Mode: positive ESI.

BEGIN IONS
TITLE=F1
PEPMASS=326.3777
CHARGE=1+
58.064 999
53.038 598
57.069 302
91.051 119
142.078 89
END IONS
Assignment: Tentatively Didecyl-dimethylammonium, CCCCCCCCCC[N+](C)(C)CCCCCCCCCC or a related isomer (C22H48N, [M]+). Retention time: 14.0 min.

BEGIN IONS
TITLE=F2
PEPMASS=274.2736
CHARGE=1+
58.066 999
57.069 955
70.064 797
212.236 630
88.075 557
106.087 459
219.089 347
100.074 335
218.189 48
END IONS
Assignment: The ion is C16H36NO2+. Confidence 0.98. Retention time: 14.0 min.
Assigned peaks: 57.069 C4H9+

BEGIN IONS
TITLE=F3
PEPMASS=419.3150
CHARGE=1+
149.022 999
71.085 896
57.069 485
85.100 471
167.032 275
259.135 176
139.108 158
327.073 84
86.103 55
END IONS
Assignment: The ion is C26H43O4+. This scan alone may not settle the call. Confidence 0.98. Retention time: 14.0 min.
Chance of each structure for C26H42O4 [M+H]+: Diisononyl phthalate, CC(C)CCCCCCOC(=O)c1ccccc1C(=O)OCCCCCCC(C)C (0.29) | Octyl decyl phthalate, CCCCCCCCCCOC(=O)c1ccccc1C(=O)OCCCCCCCC (0.04) | Dinonyl phthalate, CCCCCCCCCOC(=O)c1ccccc1C(=O)OCCCCCCCCC (0.03) | other (0.64)
Assigned peaks: 57.069 C4H9+ | 71.085 C5H11+ | 85.100 C6H13+

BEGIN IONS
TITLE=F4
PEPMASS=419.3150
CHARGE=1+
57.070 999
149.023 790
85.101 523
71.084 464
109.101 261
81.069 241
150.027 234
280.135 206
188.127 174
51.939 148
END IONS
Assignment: Small ions: 109.101 C8H13+, 85.101 C6H13+, 57.070 C4H9+. Candidate ion formulas, none certain: C26H43O4+ (score 0.46, explains 52%). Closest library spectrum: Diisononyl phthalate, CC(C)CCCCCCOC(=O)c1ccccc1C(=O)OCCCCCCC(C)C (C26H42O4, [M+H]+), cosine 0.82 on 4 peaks; too weak to name it. Retention time: 14.0 min.

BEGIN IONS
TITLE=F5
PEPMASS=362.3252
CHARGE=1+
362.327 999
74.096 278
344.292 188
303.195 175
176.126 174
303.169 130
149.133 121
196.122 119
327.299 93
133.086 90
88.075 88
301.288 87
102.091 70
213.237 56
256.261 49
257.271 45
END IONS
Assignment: The ion is C20H44NO4+. This scan alone may not settle the call. Retention time: 14.0 min.

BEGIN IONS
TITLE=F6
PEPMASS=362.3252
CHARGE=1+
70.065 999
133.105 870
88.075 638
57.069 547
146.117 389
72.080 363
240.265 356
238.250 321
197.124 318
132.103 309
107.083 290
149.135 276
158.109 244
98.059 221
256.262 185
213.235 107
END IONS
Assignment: Ion formula probably C20H44NO4+. This scan alone may not settle the call. Confidence 0.89. Retention time: 14.0 min.
Chance of each structure for C20H43NO4 [M+H]+: CCCCCCCCCCCCN(CCOCCO)CCOCCO (0.14) | other (0.86)
Assigned peaks: 57.069 C4H9+ | 70.065 C4H8N+ | 72.080 C4H10N+ | 88.075 C4H10NO+ | 98.059 C5H8NO+ | 132.103 C6H14NO2+ | 146.117 C7H16NO2+

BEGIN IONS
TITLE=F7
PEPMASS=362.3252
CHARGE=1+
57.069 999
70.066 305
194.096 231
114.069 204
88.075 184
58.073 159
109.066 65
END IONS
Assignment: Ion C20H44NO4+, likely [M+H]+ of C20H43NO4; structure open. Class: Organonitrogen compounds. This scan alone may not settle the call. Confidence 0.76. Retention time: 14.0 min.
Assigned peaks: 57.069 C4H9+ | 70.066 C4H8N+ | 88.075 C4H10NO+

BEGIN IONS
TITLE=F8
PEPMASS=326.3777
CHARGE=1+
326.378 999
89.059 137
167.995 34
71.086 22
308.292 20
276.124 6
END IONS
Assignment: The ion is C22H48N+. This scan alone may not settle the call. Retention time: 14.0 min.

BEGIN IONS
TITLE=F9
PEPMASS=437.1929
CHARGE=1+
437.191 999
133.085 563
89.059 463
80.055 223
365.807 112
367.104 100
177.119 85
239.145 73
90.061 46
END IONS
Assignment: Ion formula probably C24H30NaO6+. This scan alone may not settle the call. Retention time: 14.0 min.

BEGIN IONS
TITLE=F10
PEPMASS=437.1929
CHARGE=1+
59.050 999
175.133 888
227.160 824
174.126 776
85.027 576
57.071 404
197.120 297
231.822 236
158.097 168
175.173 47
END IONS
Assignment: Ion formula probably C24H30NaO6+. This scan alone may not settle the call. Confidence 0.80. Retention time: 14.0 min.
Assigned peaks: 59.050 C3H7O+ | 175.133 C9H19O3+

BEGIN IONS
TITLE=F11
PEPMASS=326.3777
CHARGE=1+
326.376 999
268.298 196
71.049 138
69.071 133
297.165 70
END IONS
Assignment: Ion formula probably C22H48N+. This scan alone may not settle the call. Retention time: 14.1 min.

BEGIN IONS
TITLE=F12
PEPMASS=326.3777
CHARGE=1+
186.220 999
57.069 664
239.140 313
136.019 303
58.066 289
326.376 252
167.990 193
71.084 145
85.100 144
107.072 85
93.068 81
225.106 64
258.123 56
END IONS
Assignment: The ion is C22H48N+. This scan alone may not settle the call. Retention time: 14.1 min.

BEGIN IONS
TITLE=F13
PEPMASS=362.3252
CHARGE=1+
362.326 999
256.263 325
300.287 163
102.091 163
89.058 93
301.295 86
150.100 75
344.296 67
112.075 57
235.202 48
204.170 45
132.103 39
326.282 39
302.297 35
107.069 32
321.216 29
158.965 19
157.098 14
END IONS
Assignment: Ion formula probably C20H44NO4+. This scan alone may not settle the call. Confidence 0.89. Retention time: 14.1 min.
Assigned peaks: 102.091 C5H12NO+ | 112.075 C6H10NO+ | 132.103 C6H14NO2+ | 256.263 C16H34NO+ (loss of C4H10O3) | 362.326 precursor

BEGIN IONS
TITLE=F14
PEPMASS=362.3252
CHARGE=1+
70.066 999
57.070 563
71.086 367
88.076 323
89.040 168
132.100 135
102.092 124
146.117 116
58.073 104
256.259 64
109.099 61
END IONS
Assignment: The ion is C20H44NO4+. This scan alone may not settle the call. Confidence 0.93. Retention time: 14.1 min.
Chance of each structure for C20H43NO4 [M+H]+: CCCCCCCCCCCCN(CCOCCO)CCOCCO (0.14) | other (0.86)
Assigned peaks: 57.070 C4H9+ | 70.066 C4H8N+ | 71.086 C5H11+ | 88.076 C4H10NO+ | 102.092 C5H12NO+ | 146.117 C7H16NO2+

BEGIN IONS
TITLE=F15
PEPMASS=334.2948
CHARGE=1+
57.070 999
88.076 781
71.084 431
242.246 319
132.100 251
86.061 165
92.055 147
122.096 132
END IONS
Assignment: Ion formula probably C18H40NO4+. Confidence 0.59. Retention time: 14.1 min.
Assigned peaks: 57.070 C4H9+ | 88.076 C4H10NO+ | 122.096 C8H12N+

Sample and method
Instrument: 6545 Q-TOF LC/MS
Run type: blank
Method: Agilent 6545 Q-TOF LC/MS
Study: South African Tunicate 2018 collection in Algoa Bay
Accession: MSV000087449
